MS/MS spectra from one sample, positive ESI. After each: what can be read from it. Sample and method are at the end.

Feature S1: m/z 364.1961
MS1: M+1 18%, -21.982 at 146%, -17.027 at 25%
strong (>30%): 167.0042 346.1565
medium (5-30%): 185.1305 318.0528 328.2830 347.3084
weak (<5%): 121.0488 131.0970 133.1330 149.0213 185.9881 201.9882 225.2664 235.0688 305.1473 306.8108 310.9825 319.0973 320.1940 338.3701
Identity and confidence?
Tentative composition C16H30NO8+. Another ion of the same compound would help confirm this. Some main peaks are unassigned, so the spectrum may be mixed. RT = 31.4 min Collision energy 35.

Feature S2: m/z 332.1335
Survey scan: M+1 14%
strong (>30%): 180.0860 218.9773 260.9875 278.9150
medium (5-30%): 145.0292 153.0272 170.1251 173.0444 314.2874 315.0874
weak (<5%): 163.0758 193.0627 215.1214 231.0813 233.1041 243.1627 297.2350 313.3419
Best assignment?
The ion is C14H22NO8+. This scan alone may not settle the call. Some main peaks are unassigned, so the spectrum may be mixed. RT = 31.9 min Collision energy 35.

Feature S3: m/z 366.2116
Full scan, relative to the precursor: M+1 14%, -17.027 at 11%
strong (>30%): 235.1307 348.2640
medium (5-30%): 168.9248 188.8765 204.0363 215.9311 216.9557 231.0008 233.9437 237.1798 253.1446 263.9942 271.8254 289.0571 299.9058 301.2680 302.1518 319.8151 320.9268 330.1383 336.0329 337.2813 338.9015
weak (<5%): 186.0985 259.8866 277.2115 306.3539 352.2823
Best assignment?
The ion is C16H32NO8+. This scan alone may not settle the call. Some main peaks are unassigned, so the spectrum may be mixed. RT = 32.2 min Collision energy 35.

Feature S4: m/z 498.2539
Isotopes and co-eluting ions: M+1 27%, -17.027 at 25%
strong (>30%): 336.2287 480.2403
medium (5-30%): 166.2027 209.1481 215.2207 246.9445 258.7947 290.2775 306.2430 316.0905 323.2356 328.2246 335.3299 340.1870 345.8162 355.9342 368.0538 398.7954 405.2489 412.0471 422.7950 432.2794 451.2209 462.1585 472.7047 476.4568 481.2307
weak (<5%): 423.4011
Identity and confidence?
Formula candidates: C22H42N3NaO4PS+, score 0.85. If right, neutral C22H42N3O4PS, [M+Na]+. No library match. RT = 32.8 min Collision energy 35.

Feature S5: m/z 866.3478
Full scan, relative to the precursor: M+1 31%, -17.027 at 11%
strong (>30%): 344.1547 [C12H26NO10+] 364.1669 [C23H24O4+•] 395.1442 [C30H19O+] 435.2388 [C24H35O7+] 528.2040 [C21H36O15+•] 530.3242 [C31H46O7+•] 544.1636 [C20H32O17+•] 648.2330 [C24H42NO19+] 688.3904 698.0595 719.4476 734.4500 800.2745 824.0382 830.3071 [C34H54O23+•] 837.9028 848.0202
medium (5-30%): 690.0361
What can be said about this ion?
Tentative composition C34H60NO24+. Another ion of the same compound would help confirm this. Estimated probability 0.68. RT = 33.3 min Collision energy 35.

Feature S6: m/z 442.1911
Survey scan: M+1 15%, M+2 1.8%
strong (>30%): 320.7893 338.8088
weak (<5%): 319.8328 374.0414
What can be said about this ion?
The ion is C17H32NO12+. This scan alone may not settle the call. Some main peaks are unassigned, so the spectrum may be mixed. RT = 33.4 min Collision energy 35.

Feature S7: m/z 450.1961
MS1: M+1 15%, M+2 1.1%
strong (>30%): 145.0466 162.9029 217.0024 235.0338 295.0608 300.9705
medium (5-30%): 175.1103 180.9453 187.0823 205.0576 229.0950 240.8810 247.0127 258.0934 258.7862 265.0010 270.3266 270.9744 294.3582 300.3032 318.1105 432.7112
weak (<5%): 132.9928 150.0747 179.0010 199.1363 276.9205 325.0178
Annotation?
The ion is C19H32NO11+. This scan alone may not settle the call. Some main peaks are unassigned, so the spectrum may be mixed. RT = 33.9 min Collision energy 35.

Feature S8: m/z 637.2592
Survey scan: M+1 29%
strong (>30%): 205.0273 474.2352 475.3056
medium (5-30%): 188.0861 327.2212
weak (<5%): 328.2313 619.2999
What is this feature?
Formula candidates: C26H45N4O10S2+, score 0.11. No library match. RT = 34.0 min Collision energy 35.

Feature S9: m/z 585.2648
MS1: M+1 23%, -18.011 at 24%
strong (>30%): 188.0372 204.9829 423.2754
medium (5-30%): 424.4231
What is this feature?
Formula candidates: C27H41N2O12+, score 0.37. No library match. RT = 34.3 min Collision energy 35.

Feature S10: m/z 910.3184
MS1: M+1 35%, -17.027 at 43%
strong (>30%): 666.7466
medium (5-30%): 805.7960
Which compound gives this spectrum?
Tentative composition C38H56NO24+. Another ion of the same compound would help confirm this. Some main peaks are unassigned, so the spectrum may be mixed. RT = 34.6 min Collision energy 35.

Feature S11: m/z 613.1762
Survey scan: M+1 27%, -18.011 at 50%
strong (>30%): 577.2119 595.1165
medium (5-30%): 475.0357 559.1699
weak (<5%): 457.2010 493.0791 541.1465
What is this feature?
Tentative composition C27H33O16+. This scan alone may not settle the call. Some main peaks are unassigned, so the spectrum may be mixed. RT = 34.7 min Collision energy 35.

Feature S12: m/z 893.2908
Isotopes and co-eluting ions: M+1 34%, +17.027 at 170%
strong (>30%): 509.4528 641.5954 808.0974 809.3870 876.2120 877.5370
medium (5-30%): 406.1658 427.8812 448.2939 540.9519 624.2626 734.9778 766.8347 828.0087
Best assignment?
The ion is C38H53O24+. Another ion of the same compound would help confirm this. Some main peaks are unassigned, so the spectrum may be mixed. RT = 34.8 min Collision energy 35.

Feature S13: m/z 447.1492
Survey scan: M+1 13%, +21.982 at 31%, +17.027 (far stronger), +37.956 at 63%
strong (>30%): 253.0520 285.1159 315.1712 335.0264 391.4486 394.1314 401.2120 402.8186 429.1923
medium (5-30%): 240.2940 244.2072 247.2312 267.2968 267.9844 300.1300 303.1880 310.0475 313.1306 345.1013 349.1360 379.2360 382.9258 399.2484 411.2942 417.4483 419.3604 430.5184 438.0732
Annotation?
Tentative composition C19H27O12+. Another ion of the same compound would help confirm this. Some main peaks are unassigned, so the spectrum may be mixed. RT = 34.9 min Collision energy 35.

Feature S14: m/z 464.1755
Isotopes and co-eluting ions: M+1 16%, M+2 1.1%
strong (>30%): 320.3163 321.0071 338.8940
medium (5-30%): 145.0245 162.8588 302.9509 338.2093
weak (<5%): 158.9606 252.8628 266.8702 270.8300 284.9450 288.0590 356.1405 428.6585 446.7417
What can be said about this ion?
The ion is C19H30NO12+. This scan alone may not settle the call. Some main peaks are unassigned, so the spectrum may be mixed. RT = 34.9 min Collision energy 35.

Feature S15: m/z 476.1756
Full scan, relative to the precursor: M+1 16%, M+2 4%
strong (>30%): 297.1176 [C11H21O9+]
medium (5-30%): 147.0439 [C9H7O2+] 165.0154 278.9987 [C8H7O11+]
weak (<5%): 206.9802 258.8942 308.8235 327.1822 458.4368
Best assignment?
Likely formula C20H26O12 ([M+NH4]+, ion C20H30NO12+). This scan alone may not settle the call. Estimated probability 0.91. RT = 35.9 min Collision energy 35.

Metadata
Listed for the study as a whole: Petroselinum crispum, blank sample
Mass spectrometer: LTQ-FT (Thermo Fisher Scientific)
This injection: tissue: shoot; organism: Petroselinum crispum; treatment: greenhouse grown, 34S labeled; cultivar: Paramount
Title: LC-MS analysis of parsley
Accession: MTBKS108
